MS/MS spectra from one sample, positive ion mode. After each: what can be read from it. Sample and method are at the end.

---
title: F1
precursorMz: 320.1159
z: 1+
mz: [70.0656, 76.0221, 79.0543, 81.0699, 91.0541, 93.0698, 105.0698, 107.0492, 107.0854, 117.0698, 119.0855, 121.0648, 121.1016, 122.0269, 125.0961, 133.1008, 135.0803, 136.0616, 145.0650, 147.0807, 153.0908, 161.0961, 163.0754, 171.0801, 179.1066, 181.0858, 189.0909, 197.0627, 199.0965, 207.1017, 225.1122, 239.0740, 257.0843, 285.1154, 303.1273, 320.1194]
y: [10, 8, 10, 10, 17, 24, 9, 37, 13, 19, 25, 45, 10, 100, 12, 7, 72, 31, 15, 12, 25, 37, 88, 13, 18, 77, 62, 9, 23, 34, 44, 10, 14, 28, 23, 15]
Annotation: Tentative composition C13H22NO6S+. Estimated probability 0.66. tR 141 s.

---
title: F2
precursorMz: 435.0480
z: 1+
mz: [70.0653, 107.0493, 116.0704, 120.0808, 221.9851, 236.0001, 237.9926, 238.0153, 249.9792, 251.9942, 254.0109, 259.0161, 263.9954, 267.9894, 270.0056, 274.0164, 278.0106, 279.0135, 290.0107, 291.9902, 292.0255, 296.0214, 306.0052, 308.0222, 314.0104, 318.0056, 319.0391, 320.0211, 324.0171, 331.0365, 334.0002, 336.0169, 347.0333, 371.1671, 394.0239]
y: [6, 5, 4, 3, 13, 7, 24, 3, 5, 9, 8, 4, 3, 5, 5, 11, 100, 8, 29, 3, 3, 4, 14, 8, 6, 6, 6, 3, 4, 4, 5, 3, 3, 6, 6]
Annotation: Precursor loses C5H7NO3 to 306.0052. Low-mass fragments fit 107.0493 C7H7O+, 70.0653 C4H8N+. tR 142 s.

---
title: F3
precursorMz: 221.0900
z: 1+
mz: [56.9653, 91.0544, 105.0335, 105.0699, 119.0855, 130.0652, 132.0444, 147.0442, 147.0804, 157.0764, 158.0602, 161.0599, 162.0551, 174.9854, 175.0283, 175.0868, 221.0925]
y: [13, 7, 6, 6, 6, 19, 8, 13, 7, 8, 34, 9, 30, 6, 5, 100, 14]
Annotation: Low-mass fragments fit 91.0544 C7H7+. tR 131 s.

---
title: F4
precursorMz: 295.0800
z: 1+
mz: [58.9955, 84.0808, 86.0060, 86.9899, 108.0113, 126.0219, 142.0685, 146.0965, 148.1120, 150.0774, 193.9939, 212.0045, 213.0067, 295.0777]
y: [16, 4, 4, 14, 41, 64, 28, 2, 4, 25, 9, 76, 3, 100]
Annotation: Low-mass fragments fit 150.0774 C6H8N5+, 84.0808 C5H10N+. tR 141 s.

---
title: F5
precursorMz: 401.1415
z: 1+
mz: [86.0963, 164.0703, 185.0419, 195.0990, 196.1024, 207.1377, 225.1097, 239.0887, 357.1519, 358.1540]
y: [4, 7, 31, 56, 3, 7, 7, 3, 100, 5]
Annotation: Precursor loses CO2 to 357.1519. tR 142 s.

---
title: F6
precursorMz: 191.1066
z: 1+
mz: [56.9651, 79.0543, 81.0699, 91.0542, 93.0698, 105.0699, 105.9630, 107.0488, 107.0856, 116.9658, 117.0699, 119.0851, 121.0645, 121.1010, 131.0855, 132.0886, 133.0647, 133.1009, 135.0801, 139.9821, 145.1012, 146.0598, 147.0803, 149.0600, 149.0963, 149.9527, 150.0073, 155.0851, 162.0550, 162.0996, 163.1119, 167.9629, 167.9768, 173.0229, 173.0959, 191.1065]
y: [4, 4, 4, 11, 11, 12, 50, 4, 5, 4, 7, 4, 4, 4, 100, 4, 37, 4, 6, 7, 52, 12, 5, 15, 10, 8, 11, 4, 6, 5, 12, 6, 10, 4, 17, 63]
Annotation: Tentative composition C12H15O2+. Estimated probability 0.70. tR 133 s.

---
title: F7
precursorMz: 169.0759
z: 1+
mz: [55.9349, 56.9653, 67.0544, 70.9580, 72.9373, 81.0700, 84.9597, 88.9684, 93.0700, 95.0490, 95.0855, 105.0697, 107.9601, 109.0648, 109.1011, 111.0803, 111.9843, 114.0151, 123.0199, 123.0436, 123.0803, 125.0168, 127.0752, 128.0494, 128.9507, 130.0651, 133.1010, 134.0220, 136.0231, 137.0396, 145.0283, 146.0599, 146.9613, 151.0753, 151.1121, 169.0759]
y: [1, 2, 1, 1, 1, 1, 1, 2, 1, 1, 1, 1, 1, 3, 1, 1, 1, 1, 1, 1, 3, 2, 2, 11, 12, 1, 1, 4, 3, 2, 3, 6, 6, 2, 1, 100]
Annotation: Low-mass fragments fit 133.1010 C10H13+, 128.0494 C9H6N+, 109.1011 C8H13+, 105.0697 C8H9+, 95.0855 C7H11+. tR 143 s.

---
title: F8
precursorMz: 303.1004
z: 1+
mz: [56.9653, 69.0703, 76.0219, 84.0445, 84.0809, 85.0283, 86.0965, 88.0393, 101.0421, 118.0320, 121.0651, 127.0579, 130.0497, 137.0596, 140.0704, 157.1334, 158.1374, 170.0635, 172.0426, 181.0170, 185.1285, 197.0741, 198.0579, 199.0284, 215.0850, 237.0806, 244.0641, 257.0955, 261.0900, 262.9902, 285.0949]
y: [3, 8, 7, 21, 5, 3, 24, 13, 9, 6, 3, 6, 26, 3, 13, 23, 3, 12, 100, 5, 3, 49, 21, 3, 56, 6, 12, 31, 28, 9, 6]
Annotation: Ion C12H19N2O5S+, likely [M+H]+ of C12H18N2O5S; structure open. Class: Carboxylic acids and derivatives. Estimated probability 0.84. tR 133 s.

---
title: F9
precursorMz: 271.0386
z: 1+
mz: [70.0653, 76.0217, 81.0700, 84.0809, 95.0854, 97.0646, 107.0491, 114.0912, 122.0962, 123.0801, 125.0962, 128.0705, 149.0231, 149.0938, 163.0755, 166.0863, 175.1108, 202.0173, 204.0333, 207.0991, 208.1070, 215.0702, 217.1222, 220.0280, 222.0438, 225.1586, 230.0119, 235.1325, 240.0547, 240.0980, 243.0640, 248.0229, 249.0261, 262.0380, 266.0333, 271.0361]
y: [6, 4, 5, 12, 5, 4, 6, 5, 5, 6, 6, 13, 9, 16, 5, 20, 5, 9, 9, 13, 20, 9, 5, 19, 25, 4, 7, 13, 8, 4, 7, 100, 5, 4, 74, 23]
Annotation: Reads as metal adduct ion. Estimated probability 0.66. tR 143 s.

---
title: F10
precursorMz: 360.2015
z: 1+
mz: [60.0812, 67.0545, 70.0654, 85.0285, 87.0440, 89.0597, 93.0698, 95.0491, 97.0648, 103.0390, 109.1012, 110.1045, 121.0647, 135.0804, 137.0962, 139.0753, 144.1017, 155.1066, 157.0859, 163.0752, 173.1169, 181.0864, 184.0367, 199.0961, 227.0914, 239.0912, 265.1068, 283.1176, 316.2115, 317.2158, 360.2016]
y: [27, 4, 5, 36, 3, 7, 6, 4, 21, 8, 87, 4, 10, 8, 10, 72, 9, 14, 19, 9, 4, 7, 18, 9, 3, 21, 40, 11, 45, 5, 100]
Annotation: Tentatively the lipid CAR 10:2;O3 (C17H29NO7, [M+H]+). Estimated probability 0.58. tR 136 s.

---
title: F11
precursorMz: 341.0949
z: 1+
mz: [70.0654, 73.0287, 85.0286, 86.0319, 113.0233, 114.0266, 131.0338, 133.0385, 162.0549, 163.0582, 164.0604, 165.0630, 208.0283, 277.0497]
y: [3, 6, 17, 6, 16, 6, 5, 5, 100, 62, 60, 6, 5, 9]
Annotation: Low-mass fragments fit 131.0338 C5H7O4+, 113.0233 C5H5O3+, 85.0286 C4H5O2+, 73.0287 C3H5O2+. tR 130 s.

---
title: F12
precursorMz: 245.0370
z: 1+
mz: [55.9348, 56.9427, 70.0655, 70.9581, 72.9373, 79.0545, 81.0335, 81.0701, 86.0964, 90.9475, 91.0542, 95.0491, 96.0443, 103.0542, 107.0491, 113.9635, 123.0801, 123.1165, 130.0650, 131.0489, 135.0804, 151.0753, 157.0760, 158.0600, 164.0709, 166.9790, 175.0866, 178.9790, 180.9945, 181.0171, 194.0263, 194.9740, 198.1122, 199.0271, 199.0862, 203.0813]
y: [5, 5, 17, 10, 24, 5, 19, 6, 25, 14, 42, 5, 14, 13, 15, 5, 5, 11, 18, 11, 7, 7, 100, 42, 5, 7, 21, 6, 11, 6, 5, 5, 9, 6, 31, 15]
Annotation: Candidate ion formulas, none certain: C12H9N2O2S+ (55% of fragment height). Low-mass fragments fit 157.0760 C10H9N2+, 130.0650 C9H8N+, 107.0491 C7H7O+, 91.0542 C7H7+, 81.0335 C5H5O+. tR 131 s.

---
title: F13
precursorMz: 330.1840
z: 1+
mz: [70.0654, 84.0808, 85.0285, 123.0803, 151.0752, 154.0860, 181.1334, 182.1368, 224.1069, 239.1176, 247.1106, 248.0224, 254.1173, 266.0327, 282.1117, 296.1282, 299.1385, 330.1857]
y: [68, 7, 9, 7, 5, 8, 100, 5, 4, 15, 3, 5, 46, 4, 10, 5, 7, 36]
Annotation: Low-mass fragments fit 154.0860 C8H12NO2+, 123.0803 C8H11O+, 85.0285 C4H5O2+, 84.0808 C5H10N+, 70.0654 C4H8N+. tR 144 s.

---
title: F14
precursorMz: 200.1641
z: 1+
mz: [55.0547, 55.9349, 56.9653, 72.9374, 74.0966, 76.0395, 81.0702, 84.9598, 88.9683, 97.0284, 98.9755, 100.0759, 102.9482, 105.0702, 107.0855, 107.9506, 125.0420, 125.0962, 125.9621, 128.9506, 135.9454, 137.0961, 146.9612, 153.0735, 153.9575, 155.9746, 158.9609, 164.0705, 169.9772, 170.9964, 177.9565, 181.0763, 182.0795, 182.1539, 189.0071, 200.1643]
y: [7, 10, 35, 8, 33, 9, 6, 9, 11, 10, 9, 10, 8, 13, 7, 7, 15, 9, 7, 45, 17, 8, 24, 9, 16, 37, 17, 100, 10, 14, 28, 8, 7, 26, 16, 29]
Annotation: Composition C11H22NO2+; not identified further. This ion alone may not settle the call. Some main peaks are unassigned, so the spectrum may be mixed. tR 142 s.

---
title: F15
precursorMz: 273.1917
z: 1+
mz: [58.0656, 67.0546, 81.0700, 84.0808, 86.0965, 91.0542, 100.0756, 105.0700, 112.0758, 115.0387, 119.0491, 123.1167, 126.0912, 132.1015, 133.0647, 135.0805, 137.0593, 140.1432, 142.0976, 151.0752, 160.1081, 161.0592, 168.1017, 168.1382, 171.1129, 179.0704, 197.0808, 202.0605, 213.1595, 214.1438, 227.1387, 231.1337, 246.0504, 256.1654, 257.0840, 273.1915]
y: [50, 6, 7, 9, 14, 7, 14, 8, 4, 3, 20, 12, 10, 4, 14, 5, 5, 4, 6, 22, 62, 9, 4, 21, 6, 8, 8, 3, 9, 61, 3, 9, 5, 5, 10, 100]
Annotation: Ion C12H25N4O3+, likely [M+H]+ of C12H24N4O3; structure open. This scan alone may not settle the call. Estimated probability 0.89. tR 135 s.
Candidates for C12H24N4O3 [M+H]+, with the chance of each: CCC(C)C(NC(=O)CCCCNC(=N)N)C(=O)O (in silico) 0.15; CC(C)CC(NC(=O)CCCCNC(=N)N)C(=O)O (in silico) 0.04; other 0.81

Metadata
Species: Mus musculus
Mass spectrometer: Q Exactive
Run details: extract: methanol-water (4:1); method: C18 reverse phase, positive mode, Q Exactive; treatment: control (no sleep deprivation); strain: C57BL/6N; material: serum; health: healthy
Study: ONR Primary - plasma
Keywords: sleep, GNPS, plasma, metabolomics
